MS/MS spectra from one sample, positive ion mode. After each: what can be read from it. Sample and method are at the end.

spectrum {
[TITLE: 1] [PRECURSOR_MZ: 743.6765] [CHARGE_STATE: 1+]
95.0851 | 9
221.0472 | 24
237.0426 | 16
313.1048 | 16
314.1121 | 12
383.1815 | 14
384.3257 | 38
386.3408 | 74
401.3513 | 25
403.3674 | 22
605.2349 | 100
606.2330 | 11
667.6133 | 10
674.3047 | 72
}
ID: Small ions: 95.0851 C7H11+. No formula scored well. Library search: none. RT = 32.7 min

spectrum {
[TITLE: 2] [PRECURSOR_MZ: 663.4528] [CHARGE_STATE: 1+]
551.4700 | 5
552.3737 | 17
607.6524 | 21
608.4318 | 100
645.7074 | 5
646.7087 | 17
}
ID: Likely Tris(2,4-di-tert-butylphenyl)phosphate, CC(C)(C)c1ccc(OP(=O)(Oc2ccc(C(C)(C)C)cc2C(C)(C)C)Oc2ccc(C(C)(C)C)cc2C(C)(C)C)c(C(C)(C)C)c1 (C42H63O4P, [M+H]+). Likely class: Organic phosphoric acids and derivatives. This scan alone may not settle the call. RT = 32.3 min.
Peak assignments: m/z 552.3737 C35H53O3P+•; m/z 608.4318 C39H61O3P+•
Ranked candidates for C42H63O4P [M+H]+: Tris(2,4-di-tert-butylphenyl)phosphate, CC(C)(C)c1ccc(OP(=O)(Oc2ccc(C(C)(C)C)cc2C(C)(C)C)Oc2ccc(C(C)(C)C)cc2C(C)(C)C)c(C(C)(C)C)c1 (0.77); other (0.23)

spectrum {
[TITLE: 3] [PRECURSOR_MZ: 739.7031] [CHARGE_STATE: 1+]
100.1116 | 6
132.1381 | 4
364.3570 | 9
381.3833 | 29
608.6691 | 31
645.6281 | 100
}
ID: Formula candidates: C49H91N2O2+ (86% of fragment height). Under C49H91N2O2+: assigned ions: 645.6281 C42H81N2O2+, 608.6691 C41H86NO+, 381.3833 C24H49N2O+, 364.3570 C24H46NO+, 132.1381 C7H18NO+, 100.1116 C6H14N+. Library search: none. RT = 32.1 min

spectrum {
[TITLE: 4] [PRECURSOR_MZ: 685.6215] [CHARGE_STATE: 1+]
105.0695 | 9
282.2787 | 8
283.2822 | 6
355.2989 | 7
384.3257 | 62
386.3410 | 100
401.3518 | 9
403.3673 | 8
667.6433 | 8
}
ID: Tentative composition C44H81N2O3+. RT = 32.6 min.
Peak assignments: m/z 105.0695 C8H9+; m/z 282.2787 C18H36NO+; m/z 355.2989 C25H39O+; m/z 384.3257 C26H42NO+; m/z 386.3410 C26H44NO+; m/z 401.3518 C26H45N2O+; m/z 403.3673 C26H47N2O+
Ranked candidates for C44H80N2O3 [M+H]+: CCCCCCCCCCCCCCCCCC(=O)NCc1cccc(CNC(=O)CCCCCCCCCCC(O)CCCCCC)c1 (0.15); CCCCCCCCCCCCCCCCCC(=O)NCc1ccc(CNC(=O)CCCCCCCCCCC(O)CCCCCC)cc1 (in silico) (0.04); other (0.81)

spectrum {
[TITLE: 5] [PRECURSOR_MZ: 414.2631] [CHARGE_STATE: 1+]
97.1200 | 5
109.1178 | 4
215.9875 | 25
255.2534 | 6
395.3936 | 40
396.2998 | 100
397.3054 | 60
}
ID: The ion is C25H36NO4+. This scan alone may not settle the call. Some main peaks are unassigned, so the spectrum may be mixed. RT = 32.2 min

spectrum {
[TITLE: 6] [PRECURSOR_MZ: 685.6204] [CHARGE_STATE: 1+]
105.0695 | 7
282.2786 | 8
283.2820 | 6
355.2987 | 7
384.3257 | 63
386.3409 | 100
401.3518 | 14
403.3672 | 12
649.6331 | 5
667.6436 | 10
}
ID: Tentative composition C44H81N2O3+. RT = 32.4 min.
Peak assignments: m/z 105.0695 C8H9+; m/z 282.2786 C18H36NO+; m/z 355.2987 C25H39O+; m/z 384.3257 C26H42NO+; m/z 386.3409 C26H44NO+; m/z 401.3518 C26H45N2O+; m/z 403.3672 C26H47N2O+
Ranked candidates for C44H80N2O3 [M+H]+: CCCCCCCCCCCCCCCCCC(=O)NCc1cccc(CNC(=O)CCCCCCCCCCC(O)CCCCCC)c1 (0.15); CCCCCCCCCCCCCCCCCC(=O)NCc1ccc(CNC(=O)CCCCCCCCCCC(O)CCCCCC)cc1 (in silico) (0.04); other (0.81)

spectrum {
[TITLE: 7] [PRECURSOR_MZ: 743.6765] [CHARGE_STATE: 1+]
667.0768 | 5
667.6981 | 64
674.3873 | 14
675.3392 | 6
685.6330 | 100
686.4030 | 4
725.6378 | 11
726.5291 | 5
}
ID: Formula candidates: C44H92N2O4P+ (47% of fragment height). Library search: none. RT = 32.4 min

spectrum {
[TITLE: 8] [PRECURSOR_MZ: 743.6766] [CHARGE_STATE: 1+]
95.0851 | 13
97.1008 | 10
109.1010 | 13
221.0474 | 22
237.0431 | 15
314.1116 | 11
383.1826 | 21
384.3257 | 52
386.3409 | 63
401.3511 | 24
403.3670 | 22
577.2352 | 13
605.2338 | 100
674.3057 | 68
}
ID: Small ions: 109.1010 C8H13+, 97.1008 C7H13+, 95.0851 C7H11+. No formula scored well. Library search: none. RT = 32.2 min

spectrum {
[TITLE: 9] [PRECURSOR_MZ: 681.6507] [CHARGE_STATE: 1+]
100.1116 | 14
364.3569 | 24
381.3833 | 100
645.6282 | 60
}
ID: [M+H]+ of C42H84N2O4; a weak lead is CCCCCCC(O)CCCCCCCCCCC(=O)NCCCCCCNC(=O)CCCCCCCCCCC(O)CCCCCC or something close to it. RT = 32.2 min.
Peak assignments: m/z 100.1116 C6H14N+; m/z 364.3569 C24H46NO+; m/z 381.3833 C24H49N2O+; m/z 645.6282 C42H81N2O2+ loss of 2 H2O
Ranked candidates for C42H84N2O4 [M+H]+: CCCCCCC(O)CCCCCCCCCCC(=O)NCCCCCCNC(=O)CCCCCCCCCCC(O)CCCCCC (0.59); other (0.41)

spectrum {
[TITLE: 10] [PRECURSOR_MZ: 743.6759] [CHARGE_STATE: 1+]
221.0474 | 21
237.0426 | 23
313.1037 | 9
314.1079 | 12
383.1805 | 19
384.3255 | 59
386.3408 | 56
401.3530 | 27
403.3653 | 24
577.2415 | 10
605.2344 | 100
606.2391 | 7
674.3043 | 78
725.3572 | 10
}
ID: Tentative composition C49H88N2NaO+. This scan alone may not settle the call. RT = 32.5 min

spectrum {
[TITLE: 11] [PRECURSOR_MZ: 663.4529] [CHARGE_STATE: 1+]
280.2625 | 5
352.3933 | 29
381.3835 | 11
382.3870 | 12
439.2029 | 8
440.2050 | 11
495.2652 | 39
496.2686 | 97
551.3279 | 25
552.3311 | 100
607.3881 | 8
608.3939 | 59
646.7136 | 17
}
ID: The ion is C42H64O4P+. RT = 32.1 min

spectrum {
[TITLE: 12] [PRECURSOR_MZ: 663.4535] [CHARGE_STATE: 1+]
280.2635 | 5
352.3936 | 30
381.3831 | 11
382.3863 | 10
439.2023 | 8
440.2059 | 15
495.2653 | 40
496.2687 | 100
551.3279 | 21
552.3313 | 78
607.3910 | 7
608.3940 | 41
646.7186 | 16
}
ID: The ion is C42H64O4P+. RT = 32.5 min

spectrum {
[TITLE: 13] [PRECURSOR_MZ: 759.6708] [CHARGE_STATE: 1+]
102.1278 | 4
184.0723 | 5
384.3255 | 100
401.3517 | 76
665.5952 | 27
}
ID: Formula candidates: C44H92N2O5P+ (63% of fragment height). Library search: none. RT = 32.5 min

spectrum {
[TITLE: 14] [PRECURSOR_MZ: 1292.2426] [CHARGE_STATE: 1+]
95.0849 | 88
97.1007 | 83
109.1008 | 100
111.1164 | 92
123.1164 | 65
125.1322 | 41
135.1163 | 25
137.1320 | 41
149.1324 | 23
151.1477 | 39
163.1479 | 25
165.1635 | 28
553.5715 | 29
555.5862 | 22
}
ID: Small ions: 165.1635 C12H21+, 163.1479 C12H19+, 151.1477 C11H19+, 149.1324 C11H17+, 137.1320 C10H17+, 135.1163 C10H15+, 125.1322 C9H17+, 123.1164 C9H15+, 111.1164 C8H15+, 109.1008 C8H13+, 97.1007 C7H13+, 95.0849 C7H11+. No formula scored well. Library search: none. RT = 32.0 min

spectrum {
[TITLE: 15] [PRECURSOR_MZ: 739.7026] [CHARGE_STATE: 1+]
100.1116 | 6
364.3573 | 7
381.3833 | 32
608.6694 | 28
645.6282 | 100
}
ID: Small ions: 100.1116 C6H14N+. Formula candidates: C49H91N2O2+ (83% of fragment height). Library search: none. RT = 32.3 min

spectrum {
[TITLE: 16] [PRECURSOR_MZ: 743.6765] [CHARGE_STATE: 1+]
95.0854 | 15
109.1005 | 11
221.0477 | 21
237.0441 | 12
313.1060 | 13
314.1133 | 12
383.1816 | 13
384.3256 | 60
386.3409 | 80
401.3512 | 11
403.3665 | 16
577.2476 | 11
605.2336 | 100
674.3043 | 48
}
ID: Tentative composition C49H88N2NaO+. This scan alone may not settle the call. RT = 32.0 min

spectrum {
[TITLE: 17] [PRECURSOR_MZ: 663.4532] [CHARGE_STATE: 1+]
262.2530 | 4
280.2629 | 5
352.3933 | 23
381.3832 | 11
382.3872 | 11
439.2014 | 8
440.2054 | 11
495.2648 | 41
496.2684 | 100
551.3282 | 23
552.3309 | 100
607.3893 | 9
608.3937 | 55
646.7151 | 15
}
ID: The ion is C42H64O4P+. RT = 32.7 min

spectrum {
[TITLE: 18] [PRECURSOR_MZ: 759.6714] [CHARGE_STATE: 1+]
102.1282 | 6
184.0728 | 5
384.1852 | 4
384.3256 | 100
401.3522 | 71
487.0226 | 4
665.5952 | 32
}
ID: Formula candidates: C44H92N2O5P+ (58% of fragment height). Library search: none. RT = 32.1 min

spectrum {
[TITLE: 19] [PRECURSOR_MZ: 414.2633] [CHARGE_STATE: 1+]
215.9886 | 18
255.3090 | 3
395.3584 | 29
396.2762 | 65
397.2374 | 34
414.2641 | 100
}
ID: Tentative composition C25H36NO4+. This scan alone may not settle the call. RT = 32.4 min

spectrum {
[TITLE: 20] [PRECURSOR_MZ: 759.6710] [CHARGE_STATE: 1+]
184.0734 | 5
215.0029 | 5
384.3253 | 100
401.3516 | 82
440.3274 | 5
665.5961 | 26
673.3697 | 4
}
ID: Formula candidates: C44H92N2O5P+ (65% of fragment height). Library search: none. RT = 32.3 min

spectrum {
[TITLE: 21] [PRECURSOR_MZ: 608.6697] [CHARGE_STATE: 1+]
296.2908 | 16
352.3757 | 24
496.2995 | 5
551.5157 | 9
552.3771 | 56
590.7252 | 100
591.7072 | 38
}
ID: Reads as inorganic or metal-containing ion. RT = 32.4 min

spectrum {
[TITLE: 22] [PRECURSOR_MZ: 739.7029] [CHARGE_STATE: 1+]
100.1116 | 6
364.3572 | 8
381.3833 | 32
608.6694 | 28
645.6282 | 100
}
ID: Formula candidates: C49H91N2O2+ (82% of fragment height). Under C49H91N2O2+: peaks explained: 645.6282 C42H81N2O2+, 608.6694 C41H86NO+, 381.3833 C24H49N2O+, 364.3572 C24H46NO+, 100.1116 C6H14N+. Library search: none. RT = 32.7 min

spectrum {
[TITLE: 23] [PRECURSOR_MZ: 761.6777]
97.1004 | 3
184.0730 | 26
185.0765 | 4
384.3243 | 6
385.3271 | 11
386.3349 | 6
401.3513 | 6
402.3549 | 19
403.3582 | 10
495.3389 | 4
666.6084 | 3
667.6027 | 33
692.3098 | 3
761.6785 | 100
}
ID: Small ions: 97.1004 C7H13+. No formula scored well. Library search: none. RT = 32.3 min

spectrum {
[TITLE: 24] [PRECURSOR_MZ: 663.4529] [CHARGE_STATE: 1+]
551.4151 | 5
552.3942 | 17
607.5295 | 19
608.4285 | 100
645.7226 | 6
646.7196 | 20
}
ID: The ion is C42H64O4P+. This scan alone may not settle the call. RT = 32.1 min

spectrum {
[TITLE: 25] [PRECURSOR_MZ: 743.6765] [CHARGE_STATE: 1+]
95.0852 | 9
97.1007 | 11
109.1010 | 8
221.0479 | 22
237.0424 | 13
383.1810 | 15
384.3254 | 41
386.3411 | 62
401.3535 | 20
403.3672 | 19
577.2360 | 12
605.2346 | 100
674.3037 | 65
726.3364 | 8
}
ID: Tentative composition C49H88N2NaO+. This scan alone may not settle the call. RT = 32.3 min

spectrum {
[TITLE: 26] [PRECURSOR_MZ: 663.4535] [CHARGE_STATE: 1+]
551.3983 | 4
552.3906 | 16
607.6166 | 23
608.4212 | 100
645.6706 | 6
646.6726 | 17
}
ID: The ion is C42H64O4P+. This scan alone may not settle the call. RT = 32.5 min

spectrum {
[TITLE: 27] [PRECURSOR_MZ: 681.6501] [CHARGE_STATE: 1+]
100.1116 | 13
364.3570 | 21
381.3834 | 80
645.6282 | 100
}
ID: [M+H]+ of C42H84N2O4; a weak lead is CCCCCCC(O)CCCCCCCCCCC(=O)NCCCCCCNC(=O)CCCCCCCCCCC(O)CCCCCC or something close to it. Likely class: Fatty Acyls. RT = 32.7 min.
Peak assignments: m/z 100.1116 C6H14N+; m/z 364.3570 C24H46NO+; m/z 381.3834 C24H49N2O+; m/z 645.6282 C42H81N2O2+ loss of 2 H2O
Ranked candidates for C42H84N2O4 [M+H]+: CCCCCCC(O)CCCCCCCCCCC(=O)NCCCCCCNC(=O)CCCCCCCCCCC(O)CCCCCC (0.58); other (0.42)

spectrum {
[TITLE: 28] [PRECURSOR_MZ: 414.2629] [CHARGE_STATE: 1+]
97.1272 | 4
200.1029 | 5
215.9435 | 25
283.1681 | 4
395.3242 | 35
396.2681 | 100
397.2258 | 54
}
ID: The ion is C25H36NO4+. This scan alone may not settle the call. RT = 32.0 min

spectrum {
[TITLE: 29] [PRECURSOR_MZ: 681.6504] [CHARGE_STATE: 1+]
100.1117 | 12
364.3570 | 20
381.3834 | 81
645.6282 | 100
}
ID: [M+H]+ of C42H84N2O4; a weak lead is CCCCCCC(O)CCCCCCCCCCC(=O)NCCCCCCNC(=O)CCCCCCCCCCC(O)CCCCCC or something close to it. Likely class: Fatty Acyls. RT = 32.6 min.
Peak assignments: m/z 100.1117 C6H14N+; m/z 364.3570 C24H46NO+; m/z 381.3834 C24H49N2O+; m/z 645.6282 C42H81N2O2+ loss of 2 H2O
Ranked candidates for C42H84N2O4 [M+H]+: CCCCCCC(O)CCCCCCCCCCC(=O)NCCCCCCNC(=O)CCCCCCCCCCC(O)CCCCCC (0.58); other (0.42)

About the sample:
Source given for the study: soil microbial community
Acquired on: LTQ Orbitrap Velos Pro
Sample metadata: material: arid grassland soil; time: 30 min after wet-up; method: LC-MS/MS positive mode, reversed-phase lipidomics; treatment: rewetting with water to 19% gravimetric water
Dataset: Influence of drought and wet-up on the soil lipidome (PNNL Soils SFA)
